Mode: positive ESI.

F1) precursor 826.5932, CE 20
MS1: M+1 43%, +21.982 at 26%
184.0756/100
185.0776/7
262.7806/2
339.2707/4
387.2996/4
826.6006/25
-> Ion C46H85NO9P+, likely [M+H]+ of C46H84NO9P; structure open. Likely class: Glycerophospholipids. Estimated probability 0.84. RT 3.2 min.
Fragment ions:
- 184.0756 C12H10NO+
- 826.6006 C46H85NO9P+ (precursor)

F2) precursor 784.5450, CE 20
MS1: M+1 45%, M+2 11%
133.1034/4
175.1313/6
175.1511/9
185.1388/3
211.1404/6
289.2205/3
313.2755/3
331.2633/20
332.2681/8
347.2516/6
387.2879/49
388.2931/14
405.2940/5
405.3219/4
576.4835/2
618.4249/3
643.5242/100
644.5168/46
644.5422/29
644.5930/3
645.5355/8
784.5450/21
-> Ion C43H79NO9P+, likely [M+H]+ of C43H78NO9P; structure open. Estimated probability 0.79. RT 3.2 min.
Fragment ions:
- 331.2633 C22H35O2+
- 387.2879 C25H39O3+
- 405.3219 C22H45O6+
- 643.5242 C41H72O3P+
- 644.5168 C40H71NO3P+
- 645.5355 C41H74O3P+
- 784.5450 C43H79NO9P+ (precursor)

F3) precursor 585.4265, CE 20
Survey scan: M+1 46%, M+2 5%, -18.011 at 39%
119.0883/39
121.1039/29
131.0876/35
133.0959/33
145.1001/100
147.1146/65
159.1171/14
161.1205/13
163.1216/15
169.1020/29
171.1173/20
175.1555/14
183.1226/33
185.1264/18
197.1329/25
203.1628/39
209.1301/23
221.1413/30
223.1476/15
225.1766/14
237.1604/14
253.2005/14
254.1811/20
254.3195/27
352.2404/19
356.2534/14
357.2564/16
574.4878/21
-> The ion is C40H57O3+. A better scan would help confirm this. Much of the strong signal is not assigned to this ion. RT 3.2 min.

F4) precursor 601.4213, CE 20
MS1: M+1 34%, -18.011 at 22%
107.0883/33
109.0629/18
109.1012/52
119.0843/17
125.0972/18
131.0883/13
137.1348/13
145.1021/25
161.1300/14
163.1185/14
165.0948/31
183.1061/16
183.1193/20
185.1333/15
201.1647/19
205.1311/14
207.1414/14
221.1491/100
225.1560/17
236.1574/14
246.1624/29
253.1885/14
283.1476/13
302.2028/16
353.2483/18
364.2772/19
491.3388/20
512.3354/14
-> Ion formula probably C35H57N2O6+. Estimated probability 0.68. RT 3.2 min.
Fragment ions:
- 109.1012 C8H13+
- 145.1021 C11H13+
- 185.1333 C14H17+
- 201.1647 C15H21+
- 221.1491 C9H21N2O4+
- 236.1574 C18H20+•
- 246.1624 C16H22O2+•
- 283.1476 C22H19+
- 302.2028 C23H26+•
- 353.2483 C24H33O2+
- 364.2772 C26H36O+•
- 491.3388 C29H47O6+
- 512.3354 C31H46NO5+ loss of C4H11NO

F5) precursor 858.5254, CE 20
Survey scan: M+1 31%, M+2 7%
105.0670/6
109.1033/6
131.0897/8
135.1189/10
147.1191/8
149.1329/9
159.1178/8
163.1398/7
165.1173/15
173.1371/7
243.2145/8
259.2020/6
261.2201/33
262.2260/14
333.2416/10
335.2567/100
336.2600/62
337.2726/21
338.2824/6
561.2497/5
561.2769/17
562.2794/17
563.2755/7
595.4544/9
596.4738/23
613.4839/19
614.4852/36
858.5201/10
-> Tentatively the lipid PI 36:5 (C45H77O13P, [M+H]+). The selected precursor is its M+1 isotope peak. Estimated probability 0.58. RT 3.2 min.

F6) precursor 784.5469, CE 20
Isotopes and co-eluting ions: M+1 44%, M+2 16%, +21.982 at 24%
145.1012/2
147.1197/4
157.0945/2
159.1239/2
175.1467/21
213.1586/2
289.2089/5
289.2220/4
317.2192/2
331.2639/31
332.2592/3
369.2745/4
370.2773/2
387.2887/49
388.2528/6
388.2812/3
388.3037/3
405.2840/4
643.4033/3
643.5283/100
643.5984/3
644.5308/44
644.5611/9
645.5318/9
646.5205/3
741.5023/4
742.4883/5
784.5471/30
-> Ion formula probably C43H79NO9P+. Estimated probability 0.82. RT 3.2 min.
Fragment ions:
- 331.2639 C22H35O2+
- 369.2745 C18H42O5P+
- 387.2887 C25H39O3+
- 643.5283 C41H71O5+
- 644.5611 C41H74NO4+
- 741.5023 C41H74O9P+ loss of C2H5N
- 784.5471 C43H79NO9P+ (precursor)

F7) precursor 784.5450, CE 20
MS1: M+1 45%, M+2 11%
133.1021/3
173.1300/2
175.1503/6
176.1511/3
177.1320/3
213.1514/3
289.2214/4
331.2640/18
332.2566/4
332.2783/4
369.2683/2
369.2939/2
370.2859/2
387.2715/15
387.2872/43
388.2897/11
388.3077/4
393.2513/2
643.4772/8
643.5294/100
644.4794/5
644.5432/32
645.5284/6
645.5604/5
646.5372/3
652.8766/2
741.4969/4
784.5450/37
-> Ion formula probably C43H79NO9P+. Estimated probability 0.82. RT 3.2 min.
Fragment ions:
- 331.2640 C22H35O2+
- 332.2783 C18H38NO4+
- 387.2872 C25H39O3+
- 643.5294 C41H71O5+
- 784.5450 C43H79NO9P+ (precursor)

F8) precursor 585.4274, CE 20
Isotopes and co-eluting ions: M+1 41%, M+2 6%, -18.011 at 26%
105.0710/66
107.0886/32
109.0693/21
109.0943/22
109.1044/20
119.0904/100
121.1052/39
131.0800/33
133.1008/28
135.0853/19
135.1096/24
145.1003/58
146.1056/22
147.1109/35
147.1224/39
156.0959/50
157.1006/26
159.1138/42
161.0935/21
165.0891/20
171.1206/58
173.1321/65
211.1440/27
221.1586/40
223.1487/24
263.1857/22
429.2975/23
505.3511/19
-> Ion formula probably C40H57O3+. Much of the strong signal is not assigned to this ion. RT 3.1 min.

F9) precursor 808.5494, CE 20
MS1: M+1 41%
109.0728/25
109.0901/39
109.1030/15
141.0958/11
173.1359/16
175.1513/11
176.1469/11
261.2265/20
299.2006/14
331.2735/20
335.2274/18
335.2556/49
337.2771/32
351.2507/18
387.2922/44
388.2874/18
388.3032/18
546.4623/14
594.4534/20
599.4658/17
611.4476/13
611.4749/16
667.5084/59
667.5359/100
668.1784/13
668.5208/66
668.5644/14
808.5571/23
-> Ion formula probably C45H79NO9P+. A better scan would help confirm this. RT 3.2 min.

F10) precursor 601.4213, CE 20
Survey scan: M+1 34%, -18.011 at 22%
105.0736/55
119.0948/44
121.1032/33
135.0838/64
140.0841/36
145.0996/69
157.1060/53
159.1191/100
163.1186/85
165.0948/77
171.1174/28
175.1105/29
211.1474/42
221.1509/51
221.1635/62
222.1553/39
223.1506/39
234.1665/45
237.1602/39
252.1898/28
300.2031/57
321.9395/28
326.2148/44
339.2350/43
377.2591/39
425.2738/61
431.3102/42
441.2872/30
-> The ion is C40H57O4+. A better scan would help confirm this. Much of the strong signal is not assigned to this ion. RT 3.1 min.

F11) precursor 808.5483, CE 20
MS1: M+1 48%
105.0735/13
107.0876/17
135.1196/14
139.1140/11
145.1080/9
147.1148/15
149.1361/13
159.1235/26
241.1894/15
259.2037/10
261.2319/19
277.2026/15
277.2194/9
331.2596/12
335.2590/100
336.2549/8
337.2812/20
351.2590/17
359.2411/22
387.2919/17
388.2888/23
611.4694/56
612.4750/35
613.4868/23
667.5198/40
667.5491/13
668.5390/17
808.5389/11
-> Ion formula probably C45H79NO9P+. Estimated probability 0.56. RT 3.2 min.
Fragment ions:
- 277.2026 C14H29O5+
- 335.2590 C21H35O3+
- 336.2549 C20H34NO3+
- 359.2411 C19H35O6+
- 667.5198 C43H72O3P+
- 668.5390 C39H75NO5P+

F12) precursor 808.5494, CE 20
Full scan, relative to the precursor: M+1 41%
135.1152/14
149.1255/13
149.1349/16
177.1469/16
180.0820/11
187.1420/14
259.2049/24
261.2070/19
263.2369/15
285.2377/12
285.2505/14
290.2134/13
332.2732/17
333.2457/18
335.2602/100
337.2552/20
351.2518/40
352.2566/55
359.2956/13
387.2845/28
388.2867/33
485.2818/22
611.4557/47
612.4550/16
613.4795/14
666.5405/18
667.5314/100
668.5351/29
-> Likely the lipid PE 40:6;O (C45H78NO9P, [M+H]+). A better scan would help confirm this. Estimated probability 0.78. RT 3.2 min.
Fragment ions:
- 259.2049 C18H27O+
- 261.2070 C14H29O4+
- 263.2369 C18H31O+
- 290.2134 C18H28NO2+
- 333.2457 C24H31N+•
- 351.2518 C21H35O4+
- 359.2956 C24H39O2+
- 388.2867 C24H38NO3+
- 612.4550 C38H63NO3P+
- 667.5314 C43H71O5+

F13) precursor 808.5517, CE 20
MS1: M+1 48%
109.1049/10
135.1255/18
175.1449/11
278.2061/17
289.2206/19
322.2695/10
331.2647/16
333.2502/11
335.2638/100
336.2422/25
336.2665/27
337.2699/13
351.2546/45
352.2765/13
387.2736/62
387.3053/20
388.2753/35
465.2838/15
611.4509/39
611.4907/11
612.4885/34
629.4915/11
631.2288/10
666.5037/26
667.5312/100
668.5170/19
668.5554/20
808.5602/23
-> Ion formula probably C45H79NO9P+. Likely class: Glycerophospholipids. A better scan would help confirm this. Estimated probability 0.82. RT 3.2 min.
Fragment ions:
- 331.2647 C22H35O2+
- 351.2546 C21H35O4+
- 387.2736 C21H39O6+
- 387.3053 C29H39+
- 667.5312 C43H71O5+
- 668.5170 C42H71NO3P+

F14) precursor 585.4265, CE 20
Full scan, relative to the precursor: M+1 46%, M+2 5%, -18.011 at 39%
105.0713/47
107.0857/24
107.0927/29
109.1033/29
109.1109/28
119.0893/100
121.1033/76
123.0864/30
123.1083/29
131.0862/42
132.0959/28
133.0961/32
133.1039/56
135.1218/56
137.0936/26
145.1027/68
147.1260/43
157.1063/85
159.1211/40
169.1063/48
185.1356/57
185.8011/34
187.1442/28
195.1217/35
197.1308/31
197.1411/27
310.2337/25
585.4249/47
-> The ion is C40H57O3+. A better scan would help confirm this. Much of the strong signal is not assigned to this ion. RT 3.1 min.

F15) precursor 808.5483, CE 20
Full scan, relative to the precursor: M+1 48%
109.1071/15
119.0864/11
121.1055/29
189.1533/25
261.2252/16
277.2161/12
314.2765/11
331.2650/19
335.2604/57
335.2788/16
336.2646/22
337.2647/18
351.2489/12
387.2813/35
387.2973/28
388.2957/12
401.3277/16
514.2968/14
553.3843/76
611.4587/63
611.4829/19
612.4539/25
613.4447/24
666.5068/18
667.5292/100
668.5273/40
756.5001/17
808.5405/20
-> Likely the lipid PE 40:6;O (C45H78NO9P, [M+H]+). A better scan would help confirm this. Estimated probability 0.78. RT 3.1 min.
Fragment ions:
- 119.0864 C9H11+
- 277.2161 C18H29O2+
- 331.2650 C22H35O2+
- 335.2788 C18H39O5+
- 388.2957 C21H43NO3P+
- 401.3277 C23H45O5+
- 553.3843 C28H58O8P+
- 611.4587 C39H64O3P+
- 612.4539 C38H63NO3P+
- 667.5292 C43H71O5+
- 668.5273 C42H70NO5+
- 756.5001 C44H71NO7P+ loss of CH8O2
- 808.5405 C45H79NO9P+ (precursor)

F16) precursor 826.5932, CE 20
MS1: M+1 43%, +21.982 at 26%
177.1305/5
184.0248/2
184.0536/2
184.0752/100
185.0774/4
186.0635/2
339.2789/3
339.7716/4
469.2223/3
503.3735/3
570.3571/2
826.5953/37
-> Ion formula probably C46H85NO9P+. Estimated probability 0.62. RT 3.2 min.
Fragment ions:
- 184.0752 C12H10NO+
- 826.5953 C46H85NO9P+ (precursor)

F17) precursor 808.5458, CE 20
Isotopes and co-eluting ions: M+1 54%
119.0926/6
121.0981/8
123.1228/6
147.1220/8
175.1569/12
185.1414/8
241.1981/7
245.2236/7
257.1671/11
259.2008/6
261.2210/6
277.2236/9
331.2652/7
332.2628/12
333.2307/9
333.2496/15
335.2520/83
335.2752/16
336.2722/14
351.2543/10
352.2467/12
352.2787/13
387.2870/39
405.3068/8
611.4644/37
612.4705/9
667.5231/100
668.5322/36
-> Likely the lipid PE 40:6;O (C45H78NO9P, [M+H]+). A better scan would help confirm this. Estimated probability 0.78. RT 3.1 min.
Fragment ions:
- 261.2210 C18H29O+
- 331.2652 C22H35O2+
- 335.2752 C25H35+
- 351.2543 C21H35O4+
- 352.2467 C20H34NO4+
- 387.2870 C25H39O3+

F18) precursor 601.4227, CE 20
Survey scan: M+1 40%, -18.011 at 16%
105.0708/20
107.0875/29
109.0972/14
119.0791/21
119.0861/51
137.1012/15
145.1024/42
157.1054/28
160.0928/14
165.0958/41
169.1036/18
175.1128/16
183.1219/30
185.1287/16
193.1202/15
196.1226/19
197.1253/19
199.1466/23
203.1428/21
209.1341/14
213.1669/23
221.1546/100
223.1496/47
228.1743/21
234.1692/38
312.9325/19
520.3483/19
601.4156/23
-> Ion formula probably C40H57O4+. Much of the strong signal is not assigned to this ion. RT 3.1 min.

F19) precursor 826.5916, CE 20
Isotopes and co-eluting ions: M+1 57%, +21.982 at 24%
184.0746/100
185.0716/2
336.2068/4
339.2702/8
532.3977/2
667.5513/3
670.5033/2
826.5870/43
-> Ion C46H85NO9P+, likely [M+H]+ of C46H84NO9P; structure open. Likely class: Glycerophospholipids. Estimated probability 0.82. RT 3.2 min.
Fragment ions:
- 184.0746 C12H10NO+
- 339.2702 C24H35O+
- 826.5870 C46H85NO9P+ (precursor)

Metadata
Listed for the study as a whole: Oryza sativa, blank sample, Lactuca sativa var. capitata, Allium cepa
Mass spectrometer: Waters Xevo G2 Q-Tof
Sample: tissue: leaf, stem; growth med: soil (Bonsol II, promix and vermiculite); organism: Lactuca sativa var. capitata; cultivar: Steady classic
Dataset: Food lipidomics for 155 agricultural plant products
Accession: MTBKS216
